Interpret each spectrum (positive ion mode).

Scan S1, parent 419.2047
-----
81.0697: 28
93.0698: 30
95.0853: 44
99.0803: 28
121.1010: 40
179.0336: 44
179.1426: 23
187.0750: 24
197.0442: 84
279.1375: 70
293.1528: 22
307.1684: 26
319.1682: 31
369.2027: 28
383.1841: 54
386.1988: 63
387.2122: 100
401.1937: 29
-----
Best ion formula, uncertain: C23H31O7+. RT = 6.2 min.
Peak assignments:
81.0697 C6H9+
93.0698 C7H9+
95.0853 C7H11+
99.0803 C6H11O+
179.0336 C9H7O4+
179.1426 C12H19O+
187.0750 C12H11O2+
197.0442 C9H9O5+
293.1528 C20H21O2+
307.1684 C21H23O2+
319.1682 C22H23O2+
383.1841 C23H27O5+ loss of 2 H2O

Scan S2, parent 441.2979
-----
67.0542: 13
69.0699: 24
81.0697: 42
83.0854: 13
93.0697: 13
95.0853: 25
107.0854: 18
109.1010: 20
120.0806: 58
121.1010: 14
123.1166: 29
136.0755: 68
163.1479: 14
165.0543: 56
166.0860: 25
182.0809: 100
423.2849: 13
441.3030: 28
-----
Fragments with one fitting formula: 166.0860 C9H12NO2+, 163.1479 C12H19+, 136.0755 C8H10NO+, 123.1166 C9H15+, 120.0806 C8H10N+, 109.1010 C8H13+, 107.0854 C8H11+, 95.0853 C7H11+, 93.0697 C7H9+, 83.0854 C6H11+, 81.0697 C6H9+, 69.0699 C5H9+, 67.0542 C5H7+. Commonly read as 136.0755 (tyrosine immonium), 120.0806 (phenylalanine immonium), though other structures fit. Tentative formulas, best first: C22H42N4O3P+ (96% of fragment height). RT = 6.1 min

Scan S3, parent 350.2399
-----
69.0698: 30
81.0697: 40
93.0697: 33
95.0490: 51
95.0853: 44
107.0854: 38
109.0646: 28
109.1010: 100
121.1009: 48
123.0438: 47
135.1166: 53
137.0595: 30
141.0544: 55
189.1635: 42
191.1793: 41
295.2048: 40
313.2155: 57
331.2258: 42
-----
Ion C21H33O4+, likely [M+H]+ of C21H32O4; structure open. The selected precursor is its M+1 isotope peak. RT = 6.2 min

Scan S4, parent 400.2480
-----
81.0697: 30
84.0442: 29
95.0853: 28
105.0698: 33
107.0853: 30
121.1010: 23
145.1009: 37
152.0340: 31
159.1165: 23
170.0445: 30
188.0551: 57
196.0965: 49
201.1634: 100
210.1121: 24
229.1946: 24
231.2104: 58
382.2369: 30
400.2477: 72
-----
Likely Altersetin, CC=CC=CC1C=CC2CC(C)CCC2C1(C)C(O)=C1C(=O)NC(C(C)O)C1=O (C24H33NO4, [M+H]+). RT = 6.2 min.
Peak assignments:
81.0697 C6H9+
84.0442 C4H6NO+
95.0853 C7H11+
105.0698 C8H9+
107.0853 C8H11+
145.1009 C11H13+
152.0340 C7H6NO3+
159.1165 C12H15+
170.0445 C7H8NO4+ (piece *C(O)=C1C(=O)NC(C(C)O)C1=O)
196.0965 C10H14NO3+
201.1634 C15H21+
210.1121 C11H16NO3+
229.1946 C17H25+ (piece *C1(C)C(C=CC=CC)C=CC2CC(C)CCC21)
231.2104 C17H27+ (piece *C1(C)C(C=CC=CC)C=CC2CC(C)CCC21)
382.2369 C24H32NO3+ loss of H2O
400.2477 C24H34NO4+ precursor
Structure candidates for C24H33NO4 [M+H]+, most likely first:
Altersetin, CC=CC=CC1C=CC2CC(C)CCC2C1(C)C(O)=C1C(=O)NC(C(C)O)C1=O, p=78%
CC=CC=CC1C=CC2CC(C)CCC2C1(C)C(O)=C1C(=O)C(CO)N(C)C1=O, p=10%
not listed, p=12%

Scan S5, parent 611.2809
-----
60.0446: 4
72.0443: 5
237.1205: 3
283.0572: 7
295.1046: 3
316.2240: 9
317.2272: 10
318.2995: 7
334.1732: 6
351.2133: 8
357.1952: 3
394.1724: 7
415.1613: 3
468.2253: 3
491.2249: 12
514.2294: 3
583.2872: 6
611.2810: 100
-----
Best ion formula, uncertain: C33H40N4NaO6+. This ion alone may not settle the call. RT = 6.2 min.
Peak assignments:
60.0446 C2H6NO+
72.0443 C3H6NO+
237.1205 C10H18N2NaO3+
283.0572 C14H12NaO5+
295.1046 C15H16N2NaO3+
316.2240 C18H31NNaO2+
334.1732 C15H25N3NaO4+
351.2133 C18H32NaO5+
357.1952 C24H25N2O+
394.1724 C20H25N3NaO4+
468.2253 C27H31N3NaO3+
491.2249 C25H32N4NaO5+
514.2294 C28H33N3NaO5+ loss of C5H7NO
583.2872 C32H40N4NaO5+ loss of CO
611.2810 C33H40N4NaO6+ precursor

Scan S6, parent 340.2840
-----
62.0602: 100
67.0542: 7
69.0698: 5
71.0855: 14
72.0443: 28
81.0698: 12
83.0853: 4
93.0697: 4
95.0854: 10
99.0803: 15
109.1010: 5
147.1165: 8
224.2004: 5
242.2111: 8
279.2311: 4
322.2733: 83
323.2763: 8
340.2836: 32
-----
Ion C20H38NO3+, likely [M+H]+ of C20H37NO3; structure open. Class: Organonitrogen compounds. RT = 6.1 min.
Peak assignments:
62.0602 C2H8NO+
67.0542 C5H7+
69.0698 C5H9+
71.0855 C5H11+
72.0443 C3H6NO+
81.0698 C6H9+
83.0853 C6H11+
93.0697 C7H9+
95.0854 C7H11+
99.0803 C6H11O+
109.1010 C8H13+
147.1165 C11H15+
224.2004 C14H26NO+
242.2111 C14H28NO2+ loss of C6H10O
279.2311 C18H31O2+ loss of C2H7NO
322.2733 C20H36NO2+ loss of H2O
340.2836 C20H38NO3+ precursor

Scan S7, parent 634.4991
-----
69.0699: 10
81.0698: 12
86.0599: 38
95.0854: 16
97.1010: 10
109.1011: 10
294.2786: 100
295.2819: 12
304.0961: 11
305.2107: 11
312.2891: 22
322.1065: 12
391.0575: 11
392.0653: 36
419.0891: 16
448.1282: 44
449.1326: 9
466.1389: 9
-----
Fragments with one fitting formula: 109.1011 C8H13+, 97.1010 C7H13+, 95.0854 C7H11+, 86.0599 C4H8NO+, 81.0698 C6H9+, 69.0699 C5H9+. RT = 6.2 min

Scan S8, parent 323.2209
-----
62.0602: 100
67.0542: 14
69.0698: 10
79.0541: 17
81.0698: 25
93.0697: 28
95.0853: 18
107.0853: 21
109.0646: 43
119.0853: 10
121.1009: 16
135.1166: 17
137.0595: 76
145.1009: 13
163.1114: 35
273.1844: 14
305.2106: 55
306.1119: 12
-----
Ion formula C19H31O4+; adduct and structure open. RT = 6.1 min.
Peak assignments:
67.0542 C5H7+
69.0698 C5H9+
79.0541 C6H7+
81.0698 C6H9+
93.0697 C7H9+
95.0853 C7H11+
107.0853 C8H11+
109.0646 C7H9O+
119.0853 C9H11+
135.1166 C10H15+
137.0595 C8H9O2+
145.1009 C11H13+
163.1114 C11H15O+
273.1844 C18H25O2+ loss of CH6O2
305.2106 C19H29O3+ loss of H2O

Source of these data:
Organism: Alternaria
Mass spectrometer: Q Exactive
Preparation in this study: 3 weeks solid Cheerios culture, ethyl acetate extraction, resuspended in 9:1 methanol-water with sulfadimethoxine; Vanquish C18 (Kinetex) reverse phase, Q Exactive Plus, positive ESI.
Time: 3 weeks
Method: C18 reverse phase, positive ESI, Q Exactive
Material: fungal culture extract
Extract: ethyl acetate
Project: Chemical and Genetic Fungal Diversity
Repository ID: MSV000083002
